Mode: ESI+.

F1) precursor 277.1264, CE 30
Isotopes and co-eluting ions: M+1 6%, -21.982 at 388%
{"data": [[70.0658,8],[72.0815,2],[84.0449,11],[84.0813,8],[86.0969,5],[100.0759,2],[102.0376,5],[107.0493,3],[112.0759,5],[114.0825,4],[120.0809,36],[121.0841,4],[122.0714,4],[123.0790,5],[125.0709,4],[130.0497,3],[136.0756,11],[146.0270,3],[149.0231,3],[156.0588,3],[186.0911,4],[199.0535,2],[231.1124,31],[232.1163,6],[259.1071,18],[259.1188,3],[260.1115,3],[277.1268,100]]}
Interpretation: Ion C11H18N4NaO3+, likely [M+Na]+ of C11H18N4O3; structure open. Another ion of the same compound would help confirm this. Elutes at 160 s.
Assigned peaks: m/z 70.0658 C4H8N+; m/z 72.0815 C4H10N+; m/z 84.0449 C4H6NO+; m/z 84.0813 C5H10N+; m/z 86.0969 C5H12N+; m/z 100.0759 C5H10NO+; m/z 107.0493 C7H7O+; m/z 112.0759 C6H10NO+; m/z 120.0809 C8H10N+; m/z 122.0714 C6H8N3+; m/z 123.0790 C6H12NaO+; m/z 125.0709 C6H9N2O+; m/z 130.0497 C5H8NO3+; m/z 136.0756 C8H10NO+; m/z 149.0231 C8H5O3+; m/z 186.0911 C10H10N4+•; m/z 277.1268 C11H18N4NaO3+ precursor

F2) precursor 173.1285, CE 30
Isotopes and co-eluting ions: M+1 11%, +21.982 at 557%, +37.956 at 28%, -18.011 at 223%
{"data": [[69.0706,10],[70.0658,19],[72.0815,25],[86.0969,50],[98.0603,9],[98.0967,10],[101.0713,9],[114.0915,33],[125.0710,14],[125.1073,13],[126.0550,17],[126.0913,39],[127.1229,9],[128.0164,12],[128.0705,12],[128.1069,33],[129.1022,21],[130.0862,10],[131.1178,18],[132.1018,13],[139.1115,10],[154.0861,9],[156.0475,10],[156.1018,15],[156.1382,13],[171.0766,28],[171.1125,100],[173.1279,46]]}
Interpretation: Ion formula C8H17N2O2+; adduct and structure open. Elutes at 160 s.
Assigned peaks: m/z 69.0706 C5H9+; m/z 70.0658 C4H8N+; m/z 72.0815 C4H10N+; m/z 86.0969 C5H12N+ loss of C3H5NO2; m/z 98.0603 C5H8NO+ loss of C3H9NO; m/z 98.0967 C6H12N+ loss of C2H5NO2; m/z 101.0713 C4H9N2O+ loss of C4H8O; m/z 114.0915 C6H12NO+ loss of C2H5NO; m/z 125.0710 C6H9N2O+ loss of C2H8O; m/z 125.1073 C7H13N2+ loss of CH4O2; m/z 126.0913 C7H12NO+ loss of CH5NO; m/z 127.1229 C7H15N2+ loss of CH2O2; m/z 128.0705 C6H10NO2+ loss of C2H7N; m/z 128.1069 C7H14NO+ loss of CH3NO; m/z 129.1022 C6H13N2O+ loss of C2H4O; m/z 130.0862 C6H12NO2+ loss of C2H5N; m/z 131.1178 C6H15N2O+ loss of C2H2O; m/z 132.1018 C6H14NO2+ loss of C2H3N; m/z 156.1018 C8H14NO2+ loss of NH3; m/z 173.1279 C8H17N2O2+ precursor

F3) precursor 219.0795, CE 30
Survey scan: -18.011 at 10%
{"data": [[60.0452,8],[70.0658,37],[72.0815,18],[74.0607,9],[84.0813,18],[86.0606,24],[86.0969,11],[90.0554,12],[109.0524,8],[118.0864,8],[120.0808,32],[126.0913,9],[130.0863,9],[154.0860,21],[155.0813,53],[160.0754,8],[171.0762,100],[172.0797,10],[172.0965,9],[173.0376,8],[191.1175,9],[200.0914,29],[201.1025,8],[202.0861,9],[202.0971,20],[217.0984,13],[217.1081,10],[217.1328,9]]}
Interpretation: Ion C8H15N2O3S+, likely [M+H]+ of C8H14N2O3S; structure open. Elutes at 160 s.
Possible structures for C8H14N2O3S [M+H]+ (probability): CSCCC1NC(=O)C(CO)NC1=O, p=0.12; other, p=0.88
Assigned peaks: m/z 60.0452 C2H6NO+; m/z 70.0658 C4H8N+; m/z 72.0815 C4H10N+; m/z 74.0607 C3H8NO+; m/z 84.0813 C5H10N+; m/z 86.0606 C4H8NO+; m/z 86.0969 C5H12N+; m/z 90.0554 C3H8NO2+; m/z 118.0864 C5H12NO2+; m/z 120.0808 C8H10N+ loss of H5NO3S; m/z 126.0913 C7H12NO+ loss of CH3NO2S; m/z 130.0863 C6H12NO2+ loss of C2H3NOS; m/z 154.0860 C8H12NO2+ loss of H3NOS; m/z 155.0813 C7H11N2O2+ loss of CH4OS; m/z 171.0762 C7H11N2O3+ loss of CH4S; m/z 172.0965 C8H14NO3+ loss of HNS; m/z 173.0376 C6H9N2O2S+ loss of C2H6O

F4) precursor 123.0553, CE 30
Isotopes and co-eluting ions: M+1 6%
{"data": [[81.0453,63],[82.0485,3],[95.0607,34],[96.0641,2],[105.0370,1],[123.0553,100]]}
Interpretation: Ion C6H7N2O+, likely [M+H]+ of C6H6N2O; structure open. Elutes at 161 s.
Possible structures (probability): 2-Acetylpyrazine, CC(=O)c1cnccn1 as [M+H]+, p=0.30; imidazole propionate, O=C(O)CCc1c[nH]cn1 as [M+H-H2O]+, p=0.07; other, p=0.63
Assigned peaks: m/z 81.0453 C4H5N2+ loss of C2H2O; m/z 95.0607 C5H7N2+ loss of CO; m/z 123.0553 C6H7N2O+ precursor

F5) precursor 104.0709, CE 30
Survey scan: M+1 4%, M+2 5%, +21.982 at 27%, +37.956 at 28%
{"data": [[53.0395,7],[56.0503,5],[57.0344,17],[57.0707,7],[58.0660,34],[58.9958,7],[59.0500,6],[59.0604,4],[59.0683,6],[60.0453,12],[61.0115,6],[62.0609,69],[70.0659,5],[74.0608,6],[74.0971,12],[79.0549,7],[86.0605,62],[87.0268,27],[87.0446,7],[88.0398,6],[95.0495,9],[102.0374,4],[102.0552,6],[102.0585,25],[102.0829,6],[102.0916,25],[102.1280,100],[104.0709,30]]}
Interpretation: Tentative composition C4H10NO2+. A better scan would help confirm this. Elutes at 161 s.
Assigned peaks: m/z 56.0503 C3H6N+ loss of CH4O2; m/z 57.0344 C3H5O+ loss of CH5NO; m/z 58.0660 C3H8N+ loss of CH2O2; m/z 59.0500 C3H7O+ loss of CH3NO; m/z 60.0453 C2H6NO+ loss of C2H4O; m/z 62.0609 C2H8NO+ loss of C2H2O; m/z 74.0608 C3H8NO+ loss of CH2O; m/z 86.0605 C4H8NO+ loss of H2O; m/z 87.0446 C4H7O2+ loss of NH3; m/z 88.0398 C3H6NO2+ loss of CH4; m/z 104.0709 C4H10NO2+ precursor

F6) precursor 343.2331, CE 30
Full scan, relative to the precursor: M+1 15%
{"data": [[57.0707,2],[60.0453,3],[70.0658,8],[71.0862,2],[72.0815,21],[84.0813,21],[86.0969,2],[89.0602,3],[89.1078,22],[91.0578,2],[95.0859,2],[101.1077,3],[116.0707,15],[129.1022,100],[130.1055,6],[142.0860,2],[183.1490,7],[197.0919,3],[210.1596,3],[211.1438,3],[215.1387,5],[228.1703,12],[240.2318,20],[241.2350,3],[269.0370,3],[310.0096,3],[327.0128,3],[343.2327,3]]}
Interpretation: [M+H]+ of C16H30N4O4; a weak lead is Lys-Val-Pro, CC(C)C(NC(=O)C(N)CCCCN)C(=O)N1CCCC1C(=O)O or something close to it. Class: Carboxylic acids and derivatives. Elutes at 162 s.
Possible structures for C16H30N4O4 [M+H]+ (probability): Lys-Val-Pro, CC(C)C(NC(=O)C(N)CCCCN)C(=O)N1CCCC1C(=O)O, p=0.36; other, p=0.64
Assigned peaks: m/z 70.0658 C4H8N+; m/z 72.0815 C4H10N+; m/z 84.0813 C5H10N+; m/z 89.1078 C4H13N2+; m/z 116.0707 C5H10NO2+; m/z 129.1022 C6H13N2O+; m/z 183.1490 C10H19N2O+; m/z 215.1387 C10H19N2O3+; m/z 228.1703 C11H22N3O2+; m/z 240.2318 C15H30NO+; m/z 343.2327 C16H31N4O4+ precursor

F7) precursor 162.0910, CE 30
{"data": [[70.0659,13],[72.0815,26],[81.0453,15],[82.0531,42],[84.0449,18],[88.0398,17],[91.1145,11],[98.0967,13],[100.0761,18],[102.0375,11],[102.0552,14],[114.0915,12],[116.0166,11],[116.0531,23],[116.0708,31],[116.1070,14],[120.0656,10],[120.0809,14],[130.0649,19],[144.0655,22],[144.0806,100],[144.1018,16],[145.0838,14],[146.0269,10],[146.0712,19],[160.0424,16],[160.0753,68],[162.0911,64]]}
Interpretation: Ion C10H12NO+, likely [M+H]+ of C10H11NO; structure open. The spectrum may be mixed. Elutes at 163 s.

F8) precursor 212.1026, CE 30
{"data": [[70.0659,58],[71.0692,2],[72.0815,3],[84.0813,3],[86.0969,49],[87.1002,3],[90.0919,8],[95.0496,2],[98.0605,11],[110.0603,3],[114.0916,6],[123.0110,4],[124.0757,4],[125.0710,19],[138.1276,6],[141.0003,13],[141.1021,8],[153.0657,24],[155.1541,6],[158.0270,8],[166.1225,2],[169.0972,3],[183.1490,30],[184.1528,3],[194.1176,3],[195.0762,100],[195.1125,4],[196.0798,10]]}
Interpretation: Neutral losses: NH3 to 195.0762. Candidate ion formulas, none certain: C9H14N3O3+ (score 0.97, explains 66%). The first would be C9H13N3O3 as [M+H]+. Assuming C9H14N3O3+: main product ions: 195.0762 C9H11N2O3+, 153.0657 C7H9N2O2+, 141.1021 C7H13N2O+, 125.0710 C6H9N2O+, 124.0757 C7H10NO+, 114.0916 C6H12NO+, 98.0605 C5H8NO+, 86.0969 C5H12N+, 70.0659 C4H8N+. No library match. The spectrum may be mixed. Elutes at 163 s.

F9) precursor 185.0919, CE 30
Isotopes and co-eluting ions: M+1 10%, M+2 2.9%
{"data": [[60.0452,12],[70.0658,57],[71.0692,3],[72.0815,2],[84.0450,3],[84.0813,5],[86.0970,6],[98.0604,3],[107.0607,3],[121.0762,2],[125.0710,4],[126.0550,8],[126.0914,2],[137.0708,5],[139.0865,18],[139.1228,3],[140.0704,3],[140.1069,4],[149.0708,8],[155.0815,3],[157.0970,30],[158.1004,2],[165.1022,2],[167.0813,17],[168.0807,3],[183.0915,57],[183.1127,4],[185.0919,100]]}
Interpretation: Ion C8H13N2O3+, likely [M+H]+ of C8H12N2O3; structure open. Elutes at 164 s.
Possible structures for C8H12N2O3 [M+H]+ (probability): O=C1NC(CO)C(=O)N2CCCC12, p=0.32; O=C1C(CO)NC(=O)N2CCCC12, p=0.07; other, p=0.61
Assigned peaks: m/z 60.0452 C2H6NO+; m/z 70.0658 C4H8N+; m/z 84.0450 C4H6NO+; m/z 84.0813 C5H10N+; m/z 86.0970 C5H12N+ loss of C3HNO3; m/z 98.0604 C5H8NO+ loss of C3H5NO2; m/z 107.0607 C6H7N2+ loss of C2H6O3; m/z 125.0710 C6H9N2O+ loss of C2H4O2; m/z 126.0550 C6H8NO2+ loss of C2H5NO; m/z 137.0708 C7H9N2O+ loss of CH4O2; m/z 139.0865 C7H11N2O+ loss of CH2O2; m/z 140.0704 C7H10NO2+ loss of CH3NO; m/z 149.0708 C8H9N2O+ loss of 2 H2O; m/z 155.0815 C7H11N2O2+ loss of CH2O; m/z 157.0970 C7H13N2O2+ loss of CO; m/z 167.0813 C8H11N2O2+ loss of H2O; m/z 185.0919 C8H13N2O3+ precursor

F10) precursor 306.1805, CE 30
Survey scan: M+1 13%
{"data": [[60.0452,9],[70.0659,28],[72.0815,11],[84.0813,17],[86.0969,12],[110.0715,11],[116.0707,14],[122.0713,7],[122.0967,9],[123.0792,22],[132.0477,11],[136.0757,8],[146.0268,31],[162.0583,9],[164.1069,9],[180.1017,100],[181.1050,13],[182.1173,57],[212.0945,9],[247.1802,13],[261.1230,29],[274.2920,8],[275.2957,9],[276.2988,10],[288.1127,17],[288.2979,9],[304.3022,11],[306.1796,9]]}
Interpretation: Neutral losses: C2H7N to 261.1230. By mass alone: 122.0967 C8H12N+, 122.0713 C6H8N3+, 116.0707 C5H10NO2+, 86.0969 C5H12N+, 84.0813 C5H10N+, 72.0815 C4H10N+, 70.0659 C4H8N+, 60.0452 C2H6NO+. Possible markers: 84.0813 (lysine or pipecolate immonium), 70.0659 (proline immonium). Formula: undetermined. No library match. Elutes at 164 s.

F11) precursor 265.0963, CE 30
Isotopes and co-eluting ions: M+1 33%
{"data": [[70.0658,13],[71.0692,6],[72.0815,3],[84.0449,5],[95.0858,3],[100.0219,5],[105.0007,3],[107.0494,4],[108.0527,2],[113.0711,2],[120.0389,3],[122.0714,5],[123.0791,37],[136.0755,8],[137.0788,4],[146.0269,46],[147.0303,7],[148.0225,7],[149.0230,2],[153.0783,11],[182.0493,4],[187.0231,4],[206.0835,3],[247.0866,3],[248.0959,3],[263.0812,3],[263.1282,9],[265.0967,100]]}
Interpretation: By mass alone: 122.0714 C6H8N3+, 113.0711 C5H9N2O+, 95.0858 C7H11+, 84.0449 C4H6NO+, 72.0815 C4H10N+, 70.0658 C4H8N+. Possible markers: 70.0658 (proline immonium). Formula: undetermined. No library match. Elutes at 164 s.

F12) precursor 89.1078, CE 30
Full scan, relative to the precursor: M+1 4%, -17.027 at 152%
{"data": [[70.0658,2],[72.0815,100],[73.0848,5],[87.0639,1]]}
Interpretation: Ion C4H13N2+, likely [M+H]+ of C4H12N2; structure open. Class: Organonitrogen compounds. Elutes at 166 s.
Possible structures for C4H12N2 [M+H]+ (probability): Putrescine, NCCCCN, p=0.11; 1,1-Dimethylethylenediamine, CN(C)CCN, p=0.05; N-Ethylethylenediamine, CCNCCN, p=0.03; other, p=0.81
Assigned peaks: m/z 72.0815 C4H10N+ loss of NH3

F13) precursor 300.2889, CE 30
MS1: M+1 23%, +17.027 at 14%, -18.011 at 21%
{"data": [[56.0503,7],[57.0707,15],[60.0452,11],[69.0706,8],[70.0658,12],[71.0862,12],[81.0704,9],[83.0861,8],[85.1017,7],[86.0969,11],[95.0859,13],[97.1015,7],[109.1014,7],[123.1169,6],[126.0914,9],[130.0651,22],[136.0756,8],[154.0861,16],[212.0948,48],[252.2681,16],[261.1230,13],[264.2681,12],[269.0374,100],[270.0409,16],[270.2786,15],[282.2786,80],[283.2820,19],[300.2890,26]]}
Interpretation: Ion C18H38NO2+, likely [M+H]+ of C18H37NO2; structure open. Elutes at 166 s.

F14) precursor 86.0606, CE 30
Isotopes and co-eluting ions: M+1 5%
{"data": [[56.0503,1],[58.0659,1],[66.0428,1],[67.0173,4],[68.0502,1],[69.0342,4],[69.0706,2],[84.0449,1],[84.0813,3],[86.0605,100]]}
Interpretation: Ion C4H8NO+, likely [M+H]+ of C4H7NO; structure open. Elutes at 167 s.

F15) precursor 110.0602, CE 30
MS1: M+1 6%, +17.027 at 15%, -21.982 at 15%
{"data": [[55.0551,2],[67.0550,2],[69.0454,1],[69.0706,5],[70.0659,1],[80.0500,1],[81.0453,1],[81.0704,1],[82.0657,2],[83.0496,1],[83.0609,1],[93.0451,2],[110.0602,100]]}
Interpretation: Ion C6H8NO+, likely [M+H]+ of C6H7NO; structure open. Elutes at 168 s.

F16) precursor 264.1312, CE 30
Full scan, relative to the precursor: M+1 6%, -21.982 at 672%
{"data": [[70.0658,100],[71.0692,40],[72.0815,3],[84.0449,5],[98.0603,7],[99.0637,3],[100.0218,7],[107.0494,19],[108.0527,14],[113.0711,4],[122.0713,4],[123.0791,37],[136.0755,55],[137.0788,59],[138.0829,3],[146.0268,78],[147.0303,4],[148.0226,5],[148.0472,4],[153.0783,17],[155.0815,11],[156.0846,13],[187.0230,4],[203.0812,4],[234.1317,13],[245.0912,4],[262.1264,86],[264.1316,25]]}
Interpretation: Ion C11H19N3NaO3+, likely [M+Na]+ of C11H19N3O3; structure open. Class: Carboxylic acids and derivatives. Another ion of the same compound would help confirm this. Elutes at 168 s.
Assigned peaks: m/z 70.0658 C4H8N+; m/z 84.0449 C4H6NO+; m/z 98.0603 C5H8NO+; m/z 107.0494 C7H7O+; m/z 108.0527 C3H7N3Na+; m/z 122.0713 C6H8N3+; m/z 136.0755 C8H10NO+; m/z 153.0783 C8H11NO2+•; m/z 155.0815 C7H11N2O2+; m/z 264.1316 C11H19N3NaO3+ precursor

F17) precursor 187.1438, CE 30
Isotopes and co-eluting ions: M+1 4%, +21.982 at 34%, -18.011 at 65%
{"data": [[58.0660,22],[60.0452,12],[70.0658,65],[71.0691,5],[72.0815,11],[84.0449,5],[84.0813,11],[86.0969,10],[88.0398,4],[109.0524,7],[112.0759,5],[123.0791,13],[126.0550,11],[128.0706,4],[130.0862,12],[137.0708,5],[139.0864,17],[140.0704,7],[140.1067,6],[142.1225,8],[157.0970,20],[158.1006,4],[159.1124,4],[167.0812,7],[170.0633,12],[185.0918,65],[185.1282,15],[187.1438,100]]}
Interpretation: Ion C9H19N2O2+, likely [M+H]+ of C9H18N2O2; structure open. Elutes at 171 s.
Assigned peaks: m/z 58.0660 C3H8N+; m/z 60.0452 C2H6NO+; m/z 70.0658 C4H8N+; m/z 72.0815 C4H10N+; m/z 84.0449 C4H6NO+; m/z 84.0813 C5H10N+; m/z 86.0969 C5H12N+; m/z 88.0398 C3H6NO2+ loss of C6H13N; m/z 109.0524 C6H7NO+•; m/z 112.0759 C6H10NO+ loss of C3H9NO; m/z 128.0706 C6H10NO2+ loss of C3H9N; m/z 130.0862 C6H12NO2+ loss of C3H7N; m/z 139.0864 C7H11N2O+ loss of C2H8O; m/z 140.1067 C8H14NO+ loss of CH5NO; m/z 142.1225 C8H16NO+ loss of CH3NO; m/z 157.0970 C7H13N2O2+ loss of C2H6; m/z 159.1124 C7H15N2O2+ loss of C2H4; m/z 187.1438 C9H19N2O2+ precursor

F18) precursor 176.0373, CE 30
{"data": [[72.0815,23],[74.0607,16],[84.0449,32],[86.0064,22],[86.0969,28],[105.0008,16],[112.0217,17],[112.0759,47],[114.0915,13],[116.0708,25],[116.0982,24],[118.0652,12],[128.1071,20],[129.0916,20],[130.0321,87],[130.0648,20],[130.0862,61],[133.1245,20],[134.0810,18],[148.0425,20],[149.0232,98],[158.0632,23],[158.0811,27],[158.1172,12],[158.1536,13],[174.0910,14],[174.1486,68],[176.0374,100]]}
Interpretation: Tentative composition C6H10NO3S+. Another ion of the same compound would help confirm this. The spectrum may be mixed. Elutes at 171 s.

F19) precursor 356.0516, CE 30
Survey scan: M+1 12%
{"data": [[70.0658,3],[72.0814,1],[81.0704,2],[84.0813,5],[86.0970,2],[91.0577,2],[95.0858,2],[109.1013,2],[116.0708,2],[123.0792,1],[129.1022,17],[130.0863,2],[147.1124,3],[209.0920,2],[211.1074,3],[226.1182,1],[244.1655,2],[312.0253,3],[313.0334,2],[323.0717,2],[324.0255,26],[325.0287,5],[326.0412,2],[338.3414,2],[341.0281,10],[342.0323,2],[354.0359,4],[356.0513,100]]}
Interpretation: Neutral losses: CH4O to 324.0255. By mass alone: 147.1124 C6H15N2O2+, 116.0708 C5H10NO2+, 109.1013 C8H13+, 95.0858 C7H11+, 86.0970 C5H12N+, 84.0813 C5H10N+, 81.0704 C6H9+, 72.0814 C4H10N+, 70.0658 C4H8N+. Possible markers: 84.0813 (lysine or pipecolate immonium). Candidate ion formulas, none certain: C11H15N3NaO7S+ (score 0.10, explains 87%). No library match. Elutes at 171 s.

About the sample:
Organism or sample type: Mus musculus gut microbiota
Instrument: Thermo Q Exactive Orbitrap
Time: 24 h
Method: HILIC positive mode
Material: culture medium of fecal microbiota
Dose: 4 g/L
Treatment: 13C-cellulose
This injection: chromatography: HILIC; SeQuant ZIC-HILIC (150 x 2.1mm, 5um)
Project: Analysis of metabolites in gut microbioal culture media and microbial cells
